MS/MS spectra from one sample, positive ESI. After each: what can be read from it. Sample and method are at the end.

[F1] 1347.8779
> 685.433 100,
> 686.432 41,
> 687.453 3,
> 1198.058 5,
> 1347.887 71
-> Composition C84H126NaO8P2+; not identified further. This ion alone may not settle the call. Some main peaks are unassigned, so the spectrum may be mixed. Retention 3.8 min.

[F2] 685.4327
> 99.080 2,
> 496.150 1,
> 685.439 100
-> [M+Na]+ of C42H63O4P; best candidate, uncertain: Tris(2,4-di-tert-butylphenyl)phosphate, CC(C)(C)c1ccc(OP(=O)(Oc2ccc(C(C)(C)C)cc2C(C)(C)C)Oc2ccc(C(C)(C)C)cc2C(C)(C)C)c(C(C)(C)C)c1. This ion alone may not settle the call. Retention 3.8 min.
Fragment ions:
99.080: C6H11O+
685.439: precursor

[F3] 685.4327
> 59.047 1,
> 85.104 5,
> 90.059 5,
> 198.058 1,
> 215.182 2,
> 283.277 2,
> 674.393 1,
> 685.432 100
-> Composition C42H63NaO4P+; not identified further. This ion alone may not settle the call. Retention 3.8 min.

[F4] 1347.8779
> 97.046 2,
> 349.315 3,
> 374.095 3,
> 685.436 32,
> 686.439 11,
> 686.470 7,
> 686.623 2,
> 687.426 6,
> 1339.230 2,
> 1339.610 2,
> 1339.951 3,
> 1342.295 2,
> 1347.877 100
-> Composition C84H126NaO8P2+; not identified further. This ion alone may not settle the call. Retention 3.8 min.

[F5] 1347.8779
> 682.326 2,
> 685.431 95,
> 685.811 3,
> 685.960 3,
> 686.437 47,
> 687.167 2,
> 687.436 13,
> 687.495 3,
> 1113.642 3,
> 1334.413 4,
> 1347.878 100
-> Composition C84H126NaO8P2+; not identified further. This ion alone may not settle the call. Some main peaks are unassigned, so the spectrum may be mixed. Retention 3.8 min.

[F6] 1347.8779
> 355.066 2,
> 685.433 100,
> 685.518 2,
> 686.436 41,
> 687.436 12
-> Composition C84H126NaO8P2+; not identified further. This ion alone may not settle the call. Some main peaks are unassigned, so the spectrum may be mixed. Retention 3.8 min.

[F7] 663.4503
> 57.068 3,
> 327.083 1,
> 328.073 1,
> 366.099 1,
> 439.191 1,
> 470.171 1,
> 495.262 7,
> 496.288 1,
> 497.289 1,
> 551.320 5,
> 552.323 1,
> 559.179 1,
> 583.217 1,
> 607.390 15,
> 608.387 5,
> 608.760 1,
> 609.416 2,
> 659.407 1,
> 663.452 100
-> C42H64O4P+; most likely C42H63O4P as [M+H]+. No structure assigned. A better scan would help confirm this. Retention 3.8 min.
Candidates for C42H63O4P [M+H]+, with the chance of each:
0.23 Tris(2,4-di-tert-butylphenyl)phosphate, CC(C)(C)c1ccc(OP(=O)(Oc2ccc(C(C)(C)C)cc2C(C)(C)C)Oc2ccc(C(C)(C)C)cc2C(C)(C)C)c(C(C)(C)C)c1
0.04 tris(2,6-ditert-butylphenyl) phosphate, CC(C)(C)c1cccc(C(C)(C)C)c1OP(=O)(Oc1c(C(C)(C)C)cccc1C(C)(C)C)Oc1c(C(C)(C)C)cccc1C(C)(C)C
0.03 tris[3,5-di(butan-2-yl)phenyl] phosphate, CCC(C)c1cc(OP(=O)(Oc2cc(C(C)CC)cc(C(C)CC)c2)Oc2cc(C(C)CC)cc(C(C)CC)c2)cc(C(C)CC)c1
0.70 something else
Fragment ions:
495.262: C30H40O4P+
607.390: C38H56O4P+ (C4H8 lost)
663.452: precursor

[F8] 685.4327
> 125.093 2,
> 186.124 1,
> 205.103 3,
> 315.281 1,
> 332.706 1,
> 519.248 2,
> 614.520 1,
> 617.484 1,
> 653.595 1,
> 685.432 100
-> Composition C42H63NaO4P+; not identified further. This ion alone may not settle the call. Retention 3.8 min.

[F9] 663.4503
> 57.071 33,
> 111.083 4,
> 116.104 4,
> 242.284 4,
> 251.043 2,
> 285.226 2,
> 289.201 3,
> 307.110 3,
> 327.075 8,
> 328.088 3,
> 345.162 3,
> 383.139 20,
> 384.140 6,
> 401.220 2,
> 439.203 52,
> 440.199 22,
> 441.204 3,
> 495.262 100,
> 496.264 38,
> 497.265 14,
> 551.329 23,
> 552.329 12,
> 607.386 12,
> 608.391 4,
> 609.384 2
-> Likely Tris(2,4-di-tert-butylphenyl)phosphate, CC(C)(C)c1ccc(OP(=O)(Oc2ccc(C(C)(C)C)cc2C(C)(C)C)Oc2ccc(C(C)(C)C)cc2C(C)(C)C)c(C(C)(C)C)c1 (C42H63O4P, [M+H]+). Likely class: Organic phosphoric acids and derivatives. Retention 3.9 min.
Candidates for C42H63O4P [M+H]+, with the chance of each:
0.82 Tris(2,4-di-tert-butylphenyl)phosphate, CC(C)(C)c1ccc(OP(=O)(Oc2ccc(C(C)(C)C)cc2C(C)(C)C)Oc2ccc(C(C)(C)C)cc2C(C)(C)C)c(C(C)(C)C)c1
0.18 something else
Fragment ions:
57.071: C4H9+ (piece *C(C)(C)C)
327.075: C18H16O4P+
383.139: C22H24O4P+
439.203: C26H32O4P+
495.262: C30H40O4P+
551.329: C34H48O4P+
607.386: C38H56O4P+ (C4H8 lost)

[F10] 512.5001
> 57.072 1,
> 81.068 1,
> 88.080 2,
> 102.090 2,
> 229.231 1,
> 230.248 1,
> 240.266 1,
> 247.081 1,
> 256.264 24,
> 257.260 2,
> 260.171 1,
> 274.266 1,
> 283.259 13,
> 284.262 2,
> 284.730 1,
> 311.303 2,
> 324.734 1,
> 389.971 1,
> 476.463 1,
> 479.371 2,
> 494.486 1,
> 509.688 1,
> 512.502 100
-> Composition C32H66NO3+; not identified further. A better scan would help confirm this. Retention 3.9 min.
Fragment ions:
102.090: C5H12NO+
256.264: C16H34NO+
512.502: precursor

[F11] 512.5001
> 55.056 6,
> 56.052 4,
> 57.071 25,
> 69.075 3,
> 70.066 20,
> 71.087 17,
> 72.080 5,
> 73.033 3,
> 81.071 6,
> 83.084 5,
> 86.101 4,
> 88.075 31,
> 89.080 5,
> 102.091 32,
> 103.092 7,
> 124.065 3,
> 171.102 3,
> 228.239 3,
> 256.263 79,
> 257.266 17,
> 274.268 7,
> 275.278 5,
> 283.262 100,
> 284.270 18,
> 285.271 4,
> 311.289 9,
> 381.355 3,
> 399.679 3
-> Composition C32H66NO3+; not identified further. A better scan would help confirm this. Retention 3.9 min.
Fragment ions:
57.071: C4H9+
71.087: C5H11+
81.071: C6H9+
83.084: C6H11+
256.263: C16H34NO+
283.262: C18H35O2+

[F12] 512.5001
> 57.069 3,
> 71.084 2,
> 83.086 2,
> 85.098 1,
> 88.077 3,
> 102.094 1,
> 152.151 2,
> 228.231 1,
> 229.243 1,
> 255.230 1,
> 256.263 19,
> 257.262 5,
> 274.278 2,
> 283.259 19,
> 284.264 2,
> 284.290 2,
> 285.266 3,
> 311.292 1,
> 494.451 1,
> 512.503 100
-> Composition C32H66NO3+; not identified further. A better scan would help confirm this. Retention 3.9 min.

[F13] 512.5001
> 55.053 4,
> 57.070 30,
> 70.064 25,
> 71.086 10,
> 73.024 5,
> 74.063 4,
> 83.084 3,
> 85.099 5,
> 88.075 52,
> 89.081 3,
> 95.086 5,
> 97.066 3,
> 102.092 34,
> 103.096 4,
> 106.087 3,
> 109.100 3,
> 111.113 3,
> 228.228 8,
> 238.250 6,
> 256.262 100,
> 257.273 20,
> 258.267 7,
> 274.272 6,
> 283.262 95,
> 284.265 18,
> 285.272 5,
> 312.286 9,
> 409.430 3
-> Composition C32H66NO3+; not identified further. A better scan would help confirm this. Retention 3.9 min.
Fragment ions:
57.070: C4H9+
71.086: C5H11+
95.086: C7H11+
256.262: C16H34NO+
274.272: C16H36NO2+
283.262: C18H35O2+
312.286: C19H38NO2+

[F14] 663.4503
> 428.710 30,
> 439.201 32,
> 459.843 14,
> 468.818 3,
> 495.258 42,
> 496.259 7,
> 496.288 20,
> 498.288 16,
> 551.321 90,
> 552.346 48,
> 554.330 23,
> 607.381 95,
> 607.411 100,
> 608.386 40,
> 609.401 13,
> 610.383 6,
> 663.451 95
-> Composition C42H64O4P+; not identified further. Some main peaks are unassigned, so the spectrum may be mixed. Retention 4.0 min.

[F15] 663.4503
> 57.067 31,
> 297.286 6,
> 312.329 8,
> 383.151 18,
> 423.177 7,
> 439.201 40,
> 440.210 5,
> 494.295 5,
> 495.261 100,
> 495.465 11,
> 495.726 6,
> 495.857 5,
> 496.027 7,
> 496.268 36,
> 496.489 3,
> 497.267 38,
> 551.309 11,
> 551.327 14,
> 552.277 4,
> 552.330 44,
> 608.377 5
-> C42H64O4P+; most likely C42H63O4P as [M+H]+. No structure assigned. Retention 4.0 min.
Candidates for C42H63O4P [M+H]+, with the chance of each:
0.15 Tris(2,4-di-tert-butylphenyl)phosphate, CC(C)(C)c1ccc(OP(=O)(Oc2ccc(C(C)(C)C)cc2C(C)(C)C)Oc2ccc(C(C)(C)C)cc2C(C)(C)C)c(C(C)(C)C)c1
0.09 tris(2,6-ditert-butylphenyl) phosphate, CC(C)(C)c1cccc(C(C)(C)C)c1OP(=O)(Oc1c(C(C)(C)C)cccc1C(C)(C)C)Oc1c(C(C)(C)C)cccc1C(C)(C)C
0.07 tris(2,3-ditert-butylphenyl) phosphate, CC(C)(C)c1cccc(OP(=O)(Oc2cccc(C(C)(C)C)c2C(C)(C)C)Oc2cccc(C(C)(C)C)c2C(C)(C)C)c1C(C)(C)C
0.69 something else
Fragment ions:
439.201: C26H32O4P+
495.261: C30H40O4P+
551.327: C34H48O4P+

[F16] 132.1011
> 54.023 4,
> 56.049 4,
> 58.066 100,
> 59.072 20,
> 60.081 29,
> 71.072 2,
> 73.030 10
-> C6H14NO2+; most likely C6H13NO2 as [M+H]+. No structure assigned. Retention 4.0 min.
Candidates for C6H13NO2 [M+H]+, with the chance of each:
0.11 Alanine betaine, CC(C(=O)[O-])[N+](C)(C)C
0.89 something else
Fragment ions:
58.066: C3H8N+ (C3H6O2 lost)
60.081: C3H10N+ (C3H4O2 lost)

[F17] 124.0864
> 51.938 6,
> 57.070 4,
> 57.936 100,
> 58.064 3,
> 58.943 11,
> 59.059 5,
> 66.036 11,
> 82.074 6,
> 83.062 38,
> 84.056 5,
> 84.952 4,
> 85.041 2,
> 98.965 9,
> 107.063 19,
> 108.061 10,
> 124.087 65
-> Best ion formula, uncertain: C6H10N3+. Some main peaks are unassigned, so the spectrum may be mixed. Retention 4.0 min.

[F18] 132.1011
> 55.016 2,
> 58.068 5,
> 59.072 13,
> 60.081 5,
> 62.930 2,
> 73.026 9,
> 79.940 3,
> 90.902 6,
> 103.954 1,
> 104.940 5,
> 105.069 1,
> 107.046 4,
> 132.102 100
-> Best ion formula, uncertain: C6H14NO2+. Retention 4.1 min.

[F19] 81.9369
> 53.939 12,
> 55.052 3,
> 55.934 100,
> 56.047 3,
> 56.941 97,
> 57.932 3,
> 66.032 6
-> Reads as inorganic or metal-containing ion. Retention 4.1 min.

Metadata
Species: Antarctic bacteria
Mass spectrometer: Agilent QTOF
Preparation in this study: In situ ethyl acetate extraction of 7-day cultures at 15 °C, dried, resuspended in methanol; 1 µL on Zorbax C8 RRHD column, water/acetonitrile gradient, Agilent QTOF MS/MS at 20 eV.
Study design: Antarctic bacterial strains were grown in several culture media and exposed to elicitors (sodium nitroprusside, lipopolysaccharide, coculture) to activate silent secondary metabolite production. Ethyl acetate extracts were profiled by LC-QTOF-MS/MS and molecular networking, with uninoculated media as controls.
Treatment: sodium nitroprusside (SNP)
Medium: YEME
Study: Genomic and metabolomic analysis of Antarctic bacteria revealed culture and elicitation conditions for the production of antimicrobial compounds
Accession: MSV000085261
